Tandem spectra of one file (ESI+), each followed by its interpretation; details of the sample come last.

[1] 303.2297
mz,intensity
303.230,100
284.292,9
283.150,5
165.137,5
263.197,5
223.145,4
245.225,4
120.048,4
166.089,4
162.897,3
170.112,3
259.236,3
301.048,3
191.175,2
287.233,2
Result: Ion formula probably C18H32NaO2+. A better scan would help confirm this. RT = 396 s

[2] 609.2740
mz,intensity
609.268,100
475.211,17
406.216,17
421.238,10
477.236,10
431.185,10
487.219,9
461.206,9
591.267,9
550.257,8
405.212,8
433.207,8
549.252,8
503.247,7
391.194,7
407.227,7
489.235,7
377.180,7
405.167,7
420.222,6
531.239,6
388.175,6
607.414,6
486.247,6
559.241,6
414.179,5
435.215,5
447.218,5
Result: Neutral losses: C2H4O2 to 549.252, C6H10O5 to 447.218. RT = 393 s

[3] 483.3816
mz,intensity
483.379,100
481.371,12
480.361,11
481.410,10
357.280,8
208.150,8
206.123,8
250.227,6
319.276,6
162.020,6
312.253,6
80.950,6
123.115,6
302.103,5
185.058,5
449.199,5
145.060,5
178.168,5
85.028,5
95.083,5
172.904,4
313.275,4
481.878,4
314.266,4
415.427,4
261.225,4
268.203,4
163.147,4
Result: By mass alone: 145.060 C5H9N2O3+, 123.115 C9H15+, 85.028 C4H5O2+. RT = 397 s

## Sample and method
Species: Homo sapiens
Acquired on: maXis
This injection: material: feces; clinical group: healthy; extract: methanol-water (1:1); method: reverse phase C18, ESI positive, maXis II
Title: twin study
Keywords: fecal, NAFLD, twins
Repository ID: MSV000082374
